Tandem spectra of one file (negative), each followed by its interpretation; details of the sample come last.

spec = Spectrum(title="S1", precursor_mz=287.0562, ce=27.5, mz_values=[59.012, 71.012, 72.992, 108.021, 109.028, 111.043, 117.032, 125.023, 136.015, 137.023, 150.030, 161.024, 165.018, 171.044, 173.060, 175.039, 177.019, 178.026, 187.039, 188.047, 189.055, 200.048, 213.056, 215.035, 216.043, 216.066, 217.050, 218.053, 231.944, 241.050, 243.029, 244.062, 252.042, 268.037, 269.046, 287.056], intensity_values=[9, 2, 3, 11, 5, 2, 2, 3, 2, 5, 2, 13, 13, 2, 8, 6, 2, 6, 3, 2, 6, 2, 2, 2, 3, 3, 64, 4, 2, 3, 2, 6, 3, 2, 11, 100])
Ion C15H11O6-, likely [M-H]- of C15H12O6; structure open.
Annotated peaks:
287.056 = precursor
269.046 = C15H9O5- (loss of H2O)
217.050 = C12H9O4- (loss of C3H2O2)
Candidates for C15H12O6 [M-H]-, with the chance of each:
Oc1ccc2c(c1)OC1c3cc(O)c(O)cc3OC2C1O (6%)
4-(5,7-dihydroxy-2H-chromen-3-yl)benzene-1,2,3-triol, Oc1cc(O)c2c(c1)OCC(c1ccc(O)c(O)c1O)=C2 (4%)
other (90%)

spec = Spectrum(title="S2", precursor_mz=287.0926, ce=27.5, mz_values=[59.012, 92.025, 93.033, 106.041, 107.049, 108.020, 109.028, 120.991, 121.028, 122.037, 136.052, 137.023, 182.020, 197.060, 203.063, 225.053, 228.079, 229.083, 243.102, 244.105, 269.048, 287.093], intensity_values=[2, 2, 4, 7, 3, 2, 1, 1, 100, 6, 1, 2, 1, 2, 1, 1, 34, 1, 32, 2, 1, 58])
Mass differences fit CO2 to 243.102. Low-mass fragments fit 106.041 C5H4N3-.

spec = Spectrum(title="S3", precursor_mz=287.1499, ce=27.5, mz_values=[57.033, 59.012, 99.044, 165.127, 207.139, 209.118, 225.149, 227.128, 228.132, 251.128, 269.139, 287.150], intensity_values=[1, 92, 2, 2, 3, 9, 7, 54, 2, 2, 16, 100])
Mass differences fit H2O to 269.139, C2H4O2 to 227.128.

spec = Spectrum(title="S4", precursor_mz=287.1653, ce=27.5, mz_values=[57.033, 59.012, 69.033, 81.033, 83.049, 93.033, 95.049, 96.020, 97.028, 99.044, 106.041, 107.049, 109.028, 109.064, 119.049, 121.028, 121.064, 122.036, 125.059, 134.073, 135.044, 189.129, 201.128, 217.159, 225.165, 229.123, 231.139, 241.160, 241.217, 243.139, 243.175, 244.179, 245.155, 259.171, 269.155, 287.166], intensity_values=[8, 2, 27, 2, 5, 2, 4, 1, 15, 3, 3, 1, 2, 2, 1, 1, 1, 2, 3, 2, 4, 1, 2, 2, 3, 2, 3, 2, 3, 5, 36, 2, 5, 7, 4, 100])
Composition C18H23O3-; not identified further.

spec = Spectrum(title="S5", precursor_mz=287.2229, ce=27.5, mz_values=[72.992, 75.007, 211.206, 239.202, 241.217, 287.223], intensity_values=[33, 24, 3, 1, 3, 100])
Composition C16H31O4-; not identified further.

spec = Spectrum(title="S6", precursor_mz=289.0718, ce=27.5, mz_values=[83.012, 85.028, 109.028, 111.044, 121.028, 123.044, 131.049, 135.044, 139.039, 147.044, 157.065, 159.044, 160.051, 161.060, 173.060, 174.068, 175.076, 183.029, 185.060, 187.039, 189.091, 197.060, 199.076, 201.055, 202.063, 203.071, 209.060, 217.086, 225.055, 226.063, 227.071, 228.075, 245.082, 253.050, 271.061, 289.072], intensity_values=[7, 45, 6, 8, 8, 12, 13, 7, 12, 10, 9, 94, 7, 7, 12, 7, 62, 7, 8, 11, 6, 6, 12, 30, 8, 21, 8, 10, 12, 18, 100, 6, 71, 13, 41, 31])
Composition C15H13O6-; not identified further.

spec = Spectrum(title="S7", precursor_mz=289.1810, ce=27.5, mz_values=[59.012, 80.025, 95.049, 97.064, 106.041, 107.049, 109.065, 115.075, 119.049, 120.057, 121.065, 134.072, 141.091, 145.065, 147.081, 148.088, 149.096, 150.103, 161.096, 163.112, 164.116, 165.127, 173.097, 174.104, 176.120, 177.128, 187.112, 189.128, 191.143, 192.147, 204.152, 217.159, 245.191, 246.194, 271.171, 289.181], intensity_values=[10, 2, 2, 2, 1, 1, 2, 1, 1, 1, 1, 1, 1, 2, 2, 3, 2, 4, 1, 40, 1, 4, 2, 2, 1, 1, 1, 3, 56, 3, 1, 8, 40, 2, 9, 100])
Mass differences fit H2O to 271.171, CO2 to 245.191.

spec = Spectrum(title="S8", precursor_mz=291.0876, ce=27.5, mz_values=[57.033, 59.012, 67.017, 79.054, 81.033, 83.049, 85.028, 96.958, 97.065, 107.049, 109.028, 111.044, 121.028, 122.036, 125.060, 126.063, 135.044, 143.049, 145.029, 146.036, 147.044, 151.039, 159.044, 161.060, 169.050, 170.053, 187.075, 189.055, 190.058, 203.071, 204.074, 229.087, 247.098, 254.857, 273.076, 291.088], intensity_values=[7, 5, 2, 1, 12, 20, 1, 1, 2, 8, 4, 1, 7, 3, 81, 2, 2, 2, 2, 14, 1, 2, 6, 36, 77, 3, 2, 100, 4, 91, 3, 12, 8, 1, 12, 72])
Ion C15H15O6-, likely [M-H]- of C15H16O6; structure open.

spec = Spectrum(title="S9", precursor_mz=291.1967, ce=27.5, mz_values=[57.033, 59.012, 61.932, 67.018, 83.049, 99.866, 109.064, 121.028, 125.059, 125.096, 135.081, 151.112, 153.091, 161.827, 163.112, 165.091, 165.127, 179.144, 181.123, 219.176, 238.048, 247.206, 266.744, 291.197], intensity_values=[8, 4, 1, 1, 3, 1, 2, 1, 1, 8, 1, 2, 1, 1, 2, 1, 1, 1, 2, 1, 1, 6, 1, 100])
Tentative composition C18H27O3-. The call may need more than this one scan.

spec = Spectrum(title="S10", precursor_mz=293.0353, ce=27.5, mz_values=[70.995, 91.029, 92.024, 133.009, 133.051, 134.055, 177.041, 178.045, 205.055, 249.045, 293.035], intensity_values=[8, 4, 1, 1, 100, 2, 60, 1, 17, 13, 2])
Tentative composition C11H9N4O4S-.

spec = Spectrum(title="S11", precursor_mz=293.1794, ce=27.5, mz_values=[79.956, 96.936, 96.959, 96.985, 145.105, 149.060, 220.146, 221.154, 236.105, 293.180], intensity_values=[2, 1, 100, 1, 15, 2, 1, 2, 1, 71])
Tentative composition C14H29O4S-. The call may need more than this one scan.

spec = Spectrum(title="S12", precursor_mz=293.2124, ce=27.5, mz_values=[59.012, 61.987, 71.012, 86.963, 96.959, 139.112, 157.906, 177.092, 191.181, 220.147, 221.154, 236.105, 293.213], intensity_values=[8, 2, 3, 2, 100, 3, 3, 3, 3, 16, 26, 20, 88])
Tentative composition C18H29O3-. The call may need more than this one scan.

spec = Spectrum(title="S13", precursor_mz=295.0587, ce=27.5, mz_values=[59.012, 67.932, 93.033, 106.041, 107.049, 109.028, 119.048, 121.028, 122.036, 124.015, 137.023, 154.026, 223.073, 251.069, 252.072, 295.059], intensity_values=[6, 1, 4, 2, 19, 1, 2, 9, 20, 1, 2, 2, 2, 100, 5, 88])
Mass differences fit CO2 to 251.069. Low-mass fragments fit 122.036 C5H4N3O-.

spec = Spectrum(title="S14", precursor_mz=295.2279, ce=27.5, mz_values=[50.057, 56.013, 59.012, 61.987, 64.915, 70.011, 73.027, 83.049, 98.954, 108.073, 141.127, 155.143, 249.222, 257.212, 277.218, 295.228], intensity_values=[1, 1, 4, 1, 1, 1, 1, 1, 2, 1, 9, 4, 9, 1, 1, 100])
Mass differences fit H2O to 277.218, CH2O2 to 249.222.

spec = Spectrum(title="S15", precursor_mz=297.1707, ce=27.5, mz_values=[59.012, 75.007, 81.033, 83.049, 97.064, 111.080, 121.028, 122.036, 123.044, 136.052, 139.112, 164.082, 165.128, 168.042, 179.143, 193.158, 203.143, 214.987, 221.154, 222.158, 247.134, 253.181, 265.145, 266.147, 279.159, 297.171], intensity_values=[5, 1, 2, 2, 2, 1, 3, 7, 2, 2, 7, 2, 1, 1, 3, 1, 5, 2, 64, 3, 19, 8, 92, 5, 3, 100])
Mass differences fit CH4O to 265.145. Low-mass fragments fit 122.036 C5H4N3O-.

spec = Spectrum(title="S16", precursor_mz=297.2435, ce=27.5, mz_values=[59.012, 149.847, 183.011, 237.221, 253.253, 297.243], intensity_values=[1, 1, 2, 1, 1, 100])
Composition C18H33O3-; not identified further.

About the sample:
Species named by the depositors: Marchantia polymorpha
Instrument: Q Exactive
Study: Reference metabolome of Marchantia polymorpha, several tissues, redundant spectra removed
